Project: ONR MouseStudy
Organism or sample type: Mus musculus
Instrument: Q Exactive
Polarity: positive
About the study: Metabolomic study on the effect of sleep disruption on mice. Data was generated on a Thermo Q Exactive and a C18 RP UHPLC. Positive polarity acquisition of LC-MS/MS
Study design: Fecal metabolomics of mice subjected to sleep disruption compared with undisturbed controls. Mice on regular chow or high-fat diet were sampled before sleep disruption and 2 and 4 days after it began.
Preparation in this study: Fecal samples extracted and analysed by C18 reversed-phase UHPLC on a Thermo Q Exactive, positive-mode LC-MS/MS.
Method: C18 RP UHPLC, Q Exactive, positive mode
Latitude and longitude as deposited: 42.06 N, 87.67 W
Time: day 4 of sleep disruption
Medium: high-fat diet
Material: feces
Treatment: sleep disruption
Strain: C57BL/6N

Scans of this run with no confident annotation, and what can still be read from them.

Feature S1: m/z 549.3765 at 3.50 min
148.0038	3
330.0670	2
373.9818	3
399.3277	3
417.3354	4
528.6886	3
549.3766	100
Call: Best ion formula, uncertain: C32H53O7+. This scan alone may not settle the call.

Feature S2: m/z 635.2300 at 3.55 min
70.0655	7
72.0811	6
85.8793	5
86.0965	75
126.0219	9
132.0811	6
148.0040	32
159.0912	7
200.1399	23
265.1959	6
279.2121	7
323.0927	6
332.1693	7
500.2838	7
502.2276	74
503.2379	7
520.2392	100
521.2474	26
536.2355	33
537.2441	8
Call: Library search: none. Formula: undetermined. By mass alone: 159.0912 C10H11N2+, 132.0811 C9H10N+, 86.0965 C5H12N+, 72.0811 C4H10N+, 70.0655 C4H8N+. Commonly read as 86.0965 (leucine or isoleucine immonium), though other structures fit.

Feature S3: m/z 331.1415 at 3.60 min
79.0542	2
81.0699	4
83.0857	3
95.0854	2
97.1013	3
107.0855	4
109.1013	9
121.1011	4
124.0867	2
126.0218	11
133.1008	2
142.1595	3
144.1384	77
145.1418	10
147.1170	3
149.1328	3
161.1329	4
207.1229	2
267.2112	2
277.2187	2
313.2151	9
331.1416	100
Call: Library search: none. Formula: undetermined. By mass alone: 161.1329 C12H17+, 109.1013 C8H13+, 81.0699 C6H9+.

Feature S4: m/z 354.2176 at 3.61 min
81.0701	2
95.0857	4
107.0494	5	C7H7O+
119.0858	2
144.0809	100	C10H10N+
145.0843	10
159.1168	2
161.1076	12	C10H13N2+
309.1589	33	C19H21N2O2+ loss of C2H7N
310.1634	10
Call: Ion C21H28N3O2+, likely [M+NH4]+ of C21H24N2O2; structure open. Confidence 0.78.
Candidates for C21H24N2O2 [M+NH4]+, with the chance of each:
  O=C(CCCCc1ccc(O)cc1)NCCc1c[nH]c2ccccc12 (in silico) 0.07
  CCOc1ccc(CCC(=O)NCCc2c[nH]c3ccccc23)cc1 (in silico) 0.03
  not listed 0.90

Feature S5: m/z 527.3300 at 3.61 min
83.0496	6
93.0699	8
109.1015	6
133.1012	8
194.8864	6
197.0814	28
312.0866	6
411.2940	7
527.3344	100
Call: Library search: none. Formula: undetermined. By mass alone: 133.1012 C10H13+, 109.1015 C8H13+, 93.0699 C7H9+, 83.0496 C5H7O+.

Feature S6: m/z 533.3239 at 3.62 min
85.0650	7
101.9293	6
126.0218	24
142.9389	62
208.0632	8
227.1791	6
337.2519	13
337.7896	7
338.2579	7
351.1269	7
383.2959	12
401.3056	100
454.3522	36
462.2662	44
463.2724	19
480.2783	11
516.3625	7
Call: Best ion formula, uncertain: C26H49N2O7S+.

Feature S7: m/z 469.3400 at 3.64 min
81.0701	25	C6H9+
83.0493	100	C5H7O+
93.0699	22	C7H9+
95.0856	38	C7H11+
105.0698	26	C8H9+
107.0856	31	C8H11+
109.1012	25	C8H13+
119.0856	57	C9H11+
121.1012	23	C9H13+
133.1014	27	C10H13+
135.1170	20	C10H15+
145.1013	40	C11H13+
147.1169	44	C11H15+
159.1169	42	C12H15+
161.1326	46	C12H17+
173.1326	33	C13H17+
175.1482	20	C13H19+
187.1485	41	C14H19+
189.1640	27	C14H21+
199.1477	25	C15H19+
201.1639	57	C15H21+
469.3375	24	C24H45N4O5+ precursor
Call: Best ion formula, uncertain: C24H45N4O5+. This ion alone may not settle the call. Confidence 0.56.

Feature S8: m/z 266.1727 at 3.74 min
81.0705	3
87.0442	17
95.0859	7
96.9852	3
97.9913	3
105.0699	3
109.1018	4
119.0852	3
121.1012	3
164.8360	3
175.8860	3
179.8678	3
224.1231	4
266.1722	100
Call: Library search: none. Formula: undetermined. By mass alone: 109.1018 C8H13+, 95.0859 C7H11+, 87.0442 C4H7O2+, 81.0705 C6H9+.

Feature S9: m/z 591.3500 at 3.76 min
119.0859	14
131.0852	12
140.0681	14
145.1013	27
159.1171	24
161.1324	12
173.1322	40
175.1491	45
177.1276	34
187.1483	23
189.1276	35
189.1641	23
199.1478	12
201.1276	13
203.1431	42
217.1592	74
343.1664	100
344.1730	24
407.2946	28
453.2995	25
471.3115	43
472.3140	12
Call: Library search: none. Formula: undetermined. By mass alone: 173.1322 C13H17+, 161.1324 C12H17+, 159.1171 C12H15+, 145.1013 C11H13+, 131.0852 C10H11+, 119.0859 C9H11+.

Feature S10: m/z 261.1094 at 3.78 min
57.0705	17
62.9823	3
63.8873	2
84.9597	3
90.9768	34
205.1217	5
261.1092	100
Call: Likely inorganic or metal-containing ion. Confidence 0.80.

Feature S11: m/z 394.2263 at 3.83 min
67.0546	53	C5H7+
69.0704	45	C5H9+
81.0700	95	C6H9+
93.0698	45	C7H9+
95.0856	100	C7H11+
97.1014	31	C7H13+
107.0858	41	C8H11+
109.1011	51	C8H13+
119.0857	27	C9H11+
121.1012	39	C9H13+
123.1169	25	C9H15+
125.0963	25	C8H13O+
133.1012	24	C10H13+
135.1171	30	C10H15+
139.1118	27	C9H15O+
161.1330	32	C12H17+
173.1175	25	C9H17O3+
189.1123	26	C9H17O4+
277.2164	87
278.2198	24
279.2326	54
341.2848	30
Call: Ion C18H36NO6S+, likely [M+NH4]+ of C18H32O6S; structure open. Confidence 0.89.

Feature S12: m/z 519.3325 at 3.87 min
95.0856	25	C7H11+
105.0697	13	C8H9+
109.1013	22	C8H13+
126.0221	14
145.1013	29	C11H13+
148.0039	38
159.1172	39	C12H15+
173.1327	25	C13H17+
175.1483	67	C13H19+
185.1329	38	C14H17+
187.1481	38	C14H19+
189.1280	21	C13H17O+
189.1634	24	C14H21+
201.1636	29	C15H21+
205.1587	40	C14H21O+
219.1747	14	C15H23O+
367.2639	31	C25H35O2+
385.2737	100	C25H37O3+
386.2795	50
437.3040	29	C29H41O3+ loss of CH6O4
438.3181	36
455.3141	29	C29H43O4+ loss of CH2O2 + H2O
Call: Best ion formula, uncertain: C30H47O7+. Confidence 0.65.

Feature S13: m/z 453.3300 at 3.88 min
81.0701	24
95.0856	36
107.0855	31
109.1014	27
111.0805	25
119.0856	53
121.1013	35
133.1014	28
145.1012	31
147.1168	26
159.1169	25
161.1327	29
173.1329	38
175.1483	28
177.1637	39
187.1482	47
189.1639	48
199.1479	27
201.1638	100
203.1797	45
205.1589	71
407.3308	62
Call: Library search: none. Formula: undetermined. By mass alone: 173.1329 C13H17+, 161.1327 C12H17+, 159.1169 C12H15+, 147.1168 C11H15+, 145.1012 C11H13+, 133.1014 C10H13+, 121.1013 C9H13+, 119.0856 C9H11+, 109.1014 C8H13+, 107.0855 C8H11+, 95.0856 C7H11+, 81.0701 C6H9+.

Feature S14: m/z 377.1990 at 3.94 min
55.0548	29	C4H7+
67.0546	69	C5H7+
69.0702	42	C5H9+
79.0545	39	C6H7+
81.0701	89	C6H9+
83.0858	37	C6H11+
91.0542	33	C7H7+
93.0700	80	C7H9+
95.0856	69	C7H11+
107.0857	58	C8H11+
109.1013	68	C8H13+
119.0857	35	C9H11+
121.1013	68	C9H13+
133.1015	31	C10H13+
135.1170	62	C10H15+
147.1165	31	C11H15+
149.1328	50	C11H17+
161.1328	28	C12H17+
277.2158	100	C18H29O2+ loss of H4O4S
278.2186	23
359.1891	65	C18H31O5S+ loss of H2O
360.1938	22
Call: Best ion formula, uncertain: C18H33O6S+. This ion alone may not settle the call. Confidence 0.84.

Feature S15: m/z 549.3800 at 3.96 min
64.0822	4
68.0507	4
71.0819	4
81.0702	5	C6H9+
93.0701	5	C7H9+
107.0859	4	C8H11+
161.1320	5	C12H17+
163.1483	5	C12H19+
173.1323	4	C13H17+
201.7634	5
322.9373	5
379.3016	6
381.3155	8	C27H41O+
397.3106	16	C27H41O2+
399.3258	20	C27H43O2+
417.3367	11	C27H45O3+
421.2918	4
427.9443	5
451.2824	5	C29H39O4+ loss of C3H14O3
473.9807	5
491.7440	5
549.3783	100	C32H53O7+ precursor
Call: Best ion formula, uncertain: C32H53O7+. Class: Steroids and steroid derivatives. Confidence 0.57.

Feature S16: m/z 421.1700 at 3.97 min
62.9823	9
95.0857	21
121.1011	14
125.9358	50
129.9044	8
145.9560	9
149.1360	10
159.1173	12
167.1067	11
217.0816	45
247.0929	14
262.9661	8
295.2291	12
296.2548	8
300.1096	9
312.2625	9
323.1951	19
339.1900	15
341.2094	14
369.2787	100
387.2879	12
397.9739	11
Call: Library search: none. Formula: undetermined. Neutral losses: H3PO4 to 323.1951. By mass alone: 159.1173 C12H15+, 121.1011 C9H13+, 95.0857 C7H11+.

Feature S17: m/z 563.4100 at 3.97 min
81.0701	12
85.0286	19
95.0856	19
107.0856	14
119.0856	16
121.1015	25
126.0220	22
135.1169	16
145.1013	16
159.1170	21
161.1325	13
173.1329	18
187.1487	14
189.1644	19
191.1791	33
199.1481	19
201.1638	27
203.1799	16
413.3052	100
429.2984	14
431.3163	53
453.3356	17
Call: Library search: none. Tentative formulas, best first: C37H55O4+, score 0.49; C30H60O7P+, score 0.08. By mass alone: 173.1329 C13H17+, 161.1325 C12H17+, 159.1170 C12H15+, 145.1013 C11H13+, 135.1169 C10H15+, 121.1015 C9H13+, 119.0856 C9H11+, 107.0856 C8H11+, 95.0856 C7H11+, 85.0286 C4H5O2+, 81.0701 C6H9+.

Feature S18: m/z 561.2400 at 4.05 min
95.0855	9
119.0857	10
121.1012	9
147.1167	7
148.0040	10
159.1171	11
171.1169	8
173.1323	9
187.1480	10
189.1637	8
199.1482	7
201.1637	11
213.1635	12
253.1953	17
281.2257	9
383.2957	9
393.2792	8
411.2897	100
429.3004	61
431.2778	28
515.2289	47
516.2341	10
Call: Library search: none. Formula: undetermined. By mass alone: 173.1323 C13H17+, 171.1169 C13H15+, 159.1171 C12H15+, 147.1167 C11H15+, 121.1012 C9H13+, 119.0857 C9H11+, 95.0855 C7H11+.

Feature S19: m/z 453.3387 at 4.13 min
81.0703	12	C6H9+
95.0855	48	C7H11+
105.0702	13	C8H9+
107.0855	29	C8H11+
109.1012	23	C8H13+
119.0857	26	C9H11+
121.1013	36	C9H13+
135.1170	43	C10H15+
145.1015	33	C11H13+
149.1328	11	C11H17+
159.1168	25	C12H15+
171.1175	13	C13H15+
173.1328	25	C13H17+
185.1330	14	C14H17+
187.1484	14	C14H19+
189.1645	23	C14H21+
191.1794	100	C14H23+
199.1487	28	C15H19+
201.1641	37	C15H21+
203.1795	28	C15H23+
217.1595	29	C15H21O+
453.3376	64	C30H45O3+ precursor
Call: Best ion formula, uncertain: C30H45O3+. This scan alone may not settle the call. Confidence 0.89.

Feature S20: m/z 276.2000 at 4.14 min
57.0705	8	C4H9+
61.0112	28	C2H5S+
67.0546	10	C5H7+
69.0704	7	C5H9+
71.0858	8	C5H11+
79.0545	9	C6H7+
81.0702	30	C6H9+
83.0861	22	C6H11+
93.0701	37	C7H9+
95.0859	8	C7H11+
97.1015	13	C7H13+
99.0810	10	C6H11O+
105.0704	6	C8H9+
107.0856	15	C8H11+
109.1013	31	C8H13+
121.1014	35	C9H13+
135.1170	24	C10H15+
163.1482	80	C12H19+
164.1515	9
181.1585	46	C12H21O+ loss of C2H9NOS
235.1695	24
259.1721	100	C14H27O2S+ loss of NH3
Call: Best ion formula, uncertain: C14H30NO2S+. This scan alone may not settle the call. Confidence 0.71.

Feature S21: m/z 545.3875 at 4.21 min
95.0855	16	C7H11+
107.0857	10	C8H11+
109.1012	20	C8H13+
111.0806	18	C7H11O+
119.0856	23	C9H11+
121.1008	11	C9H13+
133.1012	13	C10H13+
145.1008	13	C11H13+
147.1168	10	C11H15+
149.1330	12	C11H17+
159.1171	16	C12H15+
161.1325	11	C12H17+
173.1323	13	C13H17+
187.1482	16	C14H19+
189.1635	13	C14H21+
199.1490	11	C15H19+
201.1639	19	C15H21+
203.1795	13	C15H23+
229.1593	14	C16H21O+
395.2946	40	C27H39O2+
413.3053	100	C27H41O3+
431.3167	11	C27H43O4+
Call: Best ion formula, uncertain: C33H53O6+. This ion alone may not settle the call. Confidence 0.58.

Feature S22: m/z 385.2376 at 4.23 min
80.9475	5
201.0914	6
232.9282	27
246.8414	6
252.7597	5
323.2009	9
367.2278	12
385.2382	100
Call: Best ion formula, uncertain: C24H33O4+. This scan alone may not settle the call.
